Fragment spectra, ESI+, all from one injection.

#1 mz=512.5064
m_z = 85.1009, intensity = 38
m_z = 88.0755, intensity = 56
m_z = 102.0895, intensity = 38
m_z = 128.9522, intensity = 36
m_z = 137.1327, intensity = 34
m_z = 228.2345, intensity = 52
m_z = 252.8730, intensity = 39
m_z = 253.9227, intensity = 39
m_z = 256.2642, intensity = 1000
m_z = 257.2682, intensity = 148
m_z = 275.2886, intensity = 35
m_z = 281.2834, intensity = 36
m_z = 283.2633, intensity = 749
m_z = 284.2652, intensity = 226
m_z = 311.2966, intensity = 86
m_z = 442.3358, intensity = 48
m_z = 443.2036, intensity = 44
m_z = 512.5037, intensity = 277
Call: The ion is C32H66NO3+. This scan alone may not settle the call. Retention time: 405 s.
Annotated peaks: m/z 512.5037 C32H66NO3+ precursor; m/z 283.2633 C18H35O2+; m/z 256.2642 C16H34NO+; m/z 88.0755 C4H10NO+

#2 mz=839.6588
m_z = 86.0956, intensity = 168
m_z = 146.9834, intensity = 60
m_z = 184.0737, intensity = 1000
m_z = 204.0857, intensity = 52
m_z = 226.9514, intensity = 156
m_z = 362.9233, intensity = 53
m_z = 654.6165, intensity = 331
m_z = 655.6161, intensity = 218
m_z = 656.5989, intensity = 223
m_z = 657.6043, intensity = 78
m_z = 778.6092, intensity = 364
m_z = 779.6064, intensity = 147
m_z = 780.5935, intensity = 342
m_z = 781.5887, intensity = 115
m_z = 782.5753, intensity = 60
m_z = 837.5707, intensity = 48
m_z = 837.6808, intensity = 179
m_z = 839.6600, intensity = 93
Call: Best ion formula, uncertain: C46H93N2NaO7P+. Retention time: 399 s.
Annotated peaks: m/z 839.6600 C46H93N2NaO7P+ precursor; m/z 778.6092 C44H86NNaO6P+ (C2H7NO lost); m/z 656.5989 C43H78NO3+; m/z 146.9834 C4H4O4P+; m/z 86.0956 C5H12N+

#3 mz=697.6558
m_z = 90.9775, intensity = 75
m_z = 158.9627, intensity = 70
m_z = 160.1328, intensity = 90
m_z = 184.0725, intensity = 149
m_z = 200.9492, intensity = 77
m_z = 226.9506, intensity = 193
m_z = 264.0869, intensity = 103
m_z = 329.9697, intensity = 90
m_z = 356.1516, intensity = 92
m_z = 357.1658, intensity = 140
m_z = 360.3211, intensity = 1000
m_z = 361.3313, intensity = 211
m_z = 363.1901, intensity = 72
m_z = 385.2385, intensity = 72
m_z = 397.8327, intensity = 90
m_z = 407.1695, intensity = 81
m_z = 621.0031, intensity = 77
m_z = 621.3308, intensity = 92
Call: The ion is C44H86N2NaO2+. This scan alone may not settle the call. Retention time: 383 s.
Annotated peaks: m/z 360.3211 C22H43NNaO+; m/z 160.1328 C8H18NO2+

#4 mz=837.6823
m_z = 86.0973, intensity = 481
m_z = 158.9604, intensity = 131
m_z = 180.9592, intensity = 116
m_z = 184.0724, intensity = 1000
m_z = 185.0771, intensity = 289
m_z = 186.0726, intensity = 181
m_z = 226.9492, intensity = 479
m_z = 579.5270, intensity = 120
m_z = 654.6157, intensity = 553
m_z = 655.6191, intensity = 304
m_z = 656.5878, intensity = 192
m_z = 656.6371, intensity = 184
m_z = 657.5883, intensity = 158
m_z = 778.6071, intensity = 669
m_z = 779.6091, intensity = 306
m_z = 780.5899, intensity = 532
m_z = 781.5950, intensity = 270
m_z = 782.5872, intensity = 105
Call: Best ion formula, uncertain: C47H95N2NaO6P+. Likely class: Sphingolipids. Retention time: 389 s.
Annotated peaks: m/z 778.6071 C44H86NNaO6P+ (C3H9N lost); m/z 657.5883 C40H78N2NaO3+

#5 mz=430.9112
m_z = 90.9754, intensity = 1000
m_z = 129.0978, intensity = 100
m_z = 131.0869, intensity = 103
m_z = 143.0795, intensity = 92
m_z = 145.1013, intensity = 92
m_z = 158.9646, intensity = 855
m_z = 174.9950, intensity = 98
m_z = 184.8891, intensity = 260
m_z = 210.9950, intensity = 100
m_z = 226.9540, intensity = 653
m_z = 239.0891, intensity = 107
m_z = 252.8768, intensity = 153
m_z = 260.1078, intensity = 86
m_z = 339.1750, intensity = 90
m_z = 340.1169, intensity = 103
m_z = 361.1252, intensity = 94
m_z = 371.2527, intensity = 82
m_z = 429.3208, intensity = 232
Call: Reads as inorganic or metal-containing ion. Retention time: 406 s.

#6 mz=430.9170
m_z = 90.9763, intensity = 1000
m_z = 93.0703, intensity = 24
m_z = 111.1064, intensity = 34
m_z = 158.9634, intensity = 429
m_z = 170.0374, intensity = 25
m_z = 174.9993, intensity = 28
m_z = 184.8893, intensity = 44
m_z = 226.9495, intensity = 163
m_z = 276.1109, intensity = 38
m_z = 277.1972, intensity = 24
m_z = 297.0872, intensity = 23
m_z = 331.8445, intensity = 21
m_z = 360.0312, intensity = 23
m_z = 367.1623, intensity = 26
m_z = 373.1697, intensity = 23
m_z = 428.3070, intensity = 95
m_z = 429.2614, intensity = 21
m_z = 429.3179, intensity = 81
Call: Likely salt cluster ion: C6H6O12Na7+. Retention time: 417 s.

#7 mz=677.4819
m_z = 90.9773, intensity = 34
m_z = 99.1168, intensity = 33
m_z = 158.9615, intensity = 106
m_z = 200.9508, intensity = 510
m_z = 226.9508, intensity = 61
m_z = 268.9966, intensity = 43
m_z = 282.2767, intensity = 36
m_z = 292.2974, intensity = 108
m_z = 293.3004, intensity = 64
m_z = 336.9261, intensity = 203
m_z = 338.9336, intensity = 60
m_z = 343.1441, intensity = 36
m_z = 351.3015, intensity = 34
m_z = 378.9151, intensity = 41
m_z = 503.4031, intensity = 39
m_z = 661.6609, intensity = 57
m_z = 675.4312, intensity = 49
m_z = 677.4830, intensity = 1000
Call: Small ions: 99.1168 C7H15+. Formula: undetermined. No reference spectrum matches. Retention time: 419 s.

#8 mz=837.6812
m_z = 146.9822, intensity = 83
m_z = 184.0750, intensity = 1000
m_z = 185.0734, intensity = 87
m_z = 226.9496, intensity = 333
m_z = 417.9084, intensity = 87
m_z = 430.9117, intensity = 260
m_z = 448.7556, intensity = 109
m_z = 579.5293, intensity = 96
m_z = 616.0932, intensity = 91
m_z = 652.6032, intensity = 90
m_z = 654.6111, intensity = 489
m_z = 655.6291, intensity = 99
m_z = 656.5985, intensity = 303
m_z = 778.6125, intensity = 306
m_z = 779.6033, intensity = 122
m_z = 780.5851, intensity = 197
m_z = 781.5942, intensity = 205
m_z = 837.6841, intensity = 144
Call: Best ion formula, uncertain: C47H95N2NaO6P+. Retention time: 383 s.
Annotated peaks: m/z 837.6841 C47H95N2NaO6P+ precursor; m/z 779.6033 C43H85N2NaO6P+ (C4H10 lost); m/z 652.6032 C44H78NO2+; m/z 184.0750 C12H10NO+; m/z 146.9822 C2H5NaO4P+

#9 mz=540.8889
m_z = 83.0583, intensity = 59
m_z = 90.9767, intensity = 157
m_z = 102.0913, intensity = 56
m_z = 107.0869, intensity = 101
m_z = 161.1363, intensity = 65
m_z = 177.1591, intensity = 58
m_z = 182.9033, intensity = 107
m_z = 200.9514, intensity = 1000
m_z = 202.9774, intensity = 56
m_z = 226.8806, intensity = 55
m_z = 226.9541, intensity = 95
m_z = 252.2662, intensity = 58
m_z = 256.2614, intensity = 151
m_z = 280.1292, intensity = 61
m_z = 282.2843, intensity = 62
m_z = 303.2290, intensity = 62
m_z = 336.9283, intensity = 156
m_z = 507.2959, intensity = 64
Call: Reads as inorganic or metal-containing ion. This scan alone may not settle the call. Retention time: 410 s.

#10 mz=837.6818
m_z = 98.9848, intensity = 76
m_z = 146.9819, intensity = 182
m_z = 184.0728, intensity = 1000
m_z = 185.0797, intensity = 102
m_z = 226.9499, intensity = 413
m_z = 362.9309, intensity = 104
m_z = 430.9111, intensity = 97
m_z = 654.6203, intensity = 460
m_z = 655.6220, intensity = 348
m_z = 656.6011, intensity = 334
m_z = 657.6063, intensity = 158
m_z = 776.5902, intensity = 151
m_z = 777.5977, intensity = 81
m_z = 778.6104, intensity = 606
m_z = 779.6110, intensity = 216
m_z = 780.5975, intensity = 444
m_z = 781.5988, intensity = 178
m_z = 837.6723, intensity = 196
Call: Best ion formula, uncertain: C47H95N2NaO6P+. Retention time: 408 s.
Annotated peaks: m/z 837.6723 C47H95N2NaO6P+ precursor; m/z 778.6104 C44H86NNaO6P+ (C3H9N lost); m/z 146.9819 C2H5NaO4P+

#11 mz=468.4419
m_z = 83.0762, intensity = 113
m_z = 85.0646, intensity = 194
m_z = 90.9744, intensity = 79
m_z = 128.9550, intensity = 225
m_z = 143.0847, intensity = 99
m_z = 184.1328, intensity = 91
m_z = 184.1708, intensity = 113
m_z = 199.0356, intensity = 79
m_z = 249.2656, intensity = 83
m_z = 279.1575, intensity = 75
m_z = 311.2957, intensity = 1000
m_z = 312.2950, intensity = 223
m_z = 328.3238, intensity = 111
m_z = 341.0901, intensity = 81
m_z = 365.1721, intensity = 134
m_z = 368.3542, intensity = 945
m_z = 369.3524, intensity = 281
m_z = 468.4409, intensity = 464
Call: Best ion formula, uncertain: C29H58NO3+. Retention time: 388 s.

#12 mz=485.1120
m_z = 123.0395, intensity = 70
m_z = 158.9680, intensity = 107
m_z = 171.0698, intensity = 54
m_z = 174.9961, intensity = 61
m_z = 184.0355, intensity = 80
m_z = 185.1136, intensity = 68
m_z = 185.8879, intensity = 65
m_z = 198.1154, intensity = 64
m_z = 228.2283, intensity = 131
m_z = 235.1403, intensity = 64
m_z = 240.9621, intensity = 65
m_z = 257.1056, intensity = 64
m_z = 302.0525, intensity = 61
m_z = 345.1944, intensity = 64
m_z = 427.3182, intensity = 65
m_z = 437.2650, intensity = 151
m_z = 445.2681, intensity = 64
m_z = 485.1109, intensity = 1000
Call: Best ion formula, uncertain: C23H21F3N2NaO3S+. Another ion of the same compound would help confirm this. Retention time: 409 s.

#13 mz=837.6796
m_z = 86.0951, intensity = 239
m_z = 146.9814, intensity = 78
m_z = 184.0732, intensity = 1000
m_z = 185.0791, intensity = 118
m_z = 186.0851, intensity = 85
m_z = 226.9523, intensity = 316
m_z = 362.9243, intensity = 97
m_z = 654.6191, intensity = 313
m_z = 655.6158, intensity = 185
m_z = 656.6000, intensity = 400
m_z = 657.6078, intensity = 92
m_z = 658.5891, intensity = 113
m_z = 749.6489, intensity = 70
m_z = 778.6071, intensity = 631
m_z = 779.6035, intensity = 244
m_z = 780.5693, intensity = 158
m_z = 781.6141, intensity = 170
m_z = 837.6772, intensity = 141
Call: Best ion formula, uncertain: C47H95N2NaO6P+. Retention time: 390 s.
Annotated peaks: m/z 837.6772 C47H95N2NaO6P+ precursor; m/z 781.6141 C43H87N2NaO6P+ (C4H8 lost); m/z 779.6035 C43H85N2NaO6P+ (C4H10 lost); m/z 778.6071 C44H86NNaO6P+ (C3H9N lost); m/z 654.6191 C44H80NO2+; m/z 146.9814 C2H5NaO4P+

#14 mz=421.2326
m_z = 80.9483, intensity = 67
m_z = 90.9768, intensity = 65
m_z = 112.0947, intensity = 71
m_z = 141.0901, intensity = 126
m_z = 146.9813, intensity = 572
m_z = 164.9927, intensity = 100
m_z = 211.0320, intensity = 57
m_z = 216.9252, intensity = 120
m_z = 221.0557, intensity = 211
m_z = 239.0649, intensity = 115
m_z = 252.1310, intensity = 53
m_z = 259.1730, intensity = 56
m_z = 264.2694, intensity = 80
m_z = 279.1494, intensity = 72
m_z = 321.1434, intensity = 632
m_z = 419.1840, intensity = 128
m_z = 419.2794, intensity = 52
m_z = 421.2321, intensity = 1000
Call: Tentatively Tri(butoxyethyl)phosphate, CCCCOCCOP(=O)(OCCOCCCC)OCCOCCCC (C18H39O7P, [M+Na]+). Likely class: Organic phosphoric acids and derivatives. Retention time: 386 s.
Ranked candidates for C18H39O7P [M+Na]+: Tri(butoxyethyl)phosphate, CCCCOCCOP(=O)(OCCOCCCC)OCCOCCCC, p=0.64; not listed, p=0.36
Annotated peaks: m/z 421.2321 C18H39NaO7P+ precursor; m/z 321.1434 C12H27NaO6P+; m/z 239.0649 C6H17NaO6P+; m/z 164.9927 C2H7NaO5P+; m/z 146.9813 C2H5NaO4P+; m/z 141.0901 C8H13O2+

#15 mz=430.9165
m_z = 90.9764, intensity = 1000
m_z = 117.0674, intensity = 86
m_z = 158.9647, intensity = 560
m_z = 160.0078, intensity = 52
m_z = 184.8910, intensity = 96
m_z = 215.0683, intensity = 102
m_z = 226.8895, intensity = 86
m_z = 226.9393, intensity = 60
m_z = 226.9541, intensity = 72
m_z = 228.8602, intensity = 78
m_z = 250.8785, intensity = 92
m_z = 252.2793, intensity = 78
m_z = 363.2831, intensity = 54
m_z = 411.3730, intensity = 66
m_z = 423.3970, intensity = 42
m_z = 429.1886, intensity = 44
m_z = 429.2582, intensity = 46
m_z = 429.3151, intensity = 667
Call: Reads as inorganic or metal-containing ion. Retention time: 401 s.

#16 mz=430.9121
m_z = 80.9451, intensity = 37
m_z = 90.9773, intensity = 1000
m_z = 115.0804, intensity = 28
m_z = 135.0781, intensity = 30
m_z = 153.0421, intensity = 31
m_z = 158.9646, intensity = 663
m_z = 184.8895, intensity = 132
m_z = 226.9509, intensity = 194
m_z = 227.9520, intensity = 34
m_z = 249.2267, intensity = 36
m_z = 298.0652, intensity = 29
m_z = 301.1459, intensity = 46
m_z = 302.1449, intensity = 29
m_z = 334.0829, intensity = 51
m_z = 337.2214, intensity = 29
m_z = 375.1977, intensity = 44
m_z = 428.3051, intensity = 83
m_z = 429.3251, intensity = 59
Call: Likely salt cluster ion: C6H6O12Na7+. Retention time: 418 s.

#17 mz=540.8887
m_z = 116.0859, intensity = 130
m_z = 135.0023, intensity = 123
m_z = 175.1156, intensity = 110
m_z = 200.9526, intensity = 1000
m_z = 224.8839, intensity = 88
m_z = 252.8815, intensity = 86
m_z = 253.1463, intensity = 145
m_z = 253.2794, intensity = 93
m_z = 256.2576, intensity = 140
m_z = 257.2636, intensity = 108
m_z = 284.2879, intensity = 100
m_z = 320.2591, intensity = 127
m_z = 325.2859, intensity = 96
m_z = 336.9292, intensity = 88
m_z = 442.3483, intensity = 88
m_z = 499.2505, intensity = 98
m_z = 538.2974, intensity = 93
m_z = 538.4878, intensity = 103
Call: Reads as inorganic or metal-containing ion. This scan alone may not settle the call. Retention time: 405 s.

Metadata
Source: Cutibacterium acnes
MS platform: maXis
Material: bacterial culture
Medium: fecal culture medium with bile salts
Method: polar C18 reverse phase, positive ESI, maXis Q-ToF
Strain: Propionibacterium acnes SK182
Extract: methanol
Time: 72 h anaerobic incubation
Project: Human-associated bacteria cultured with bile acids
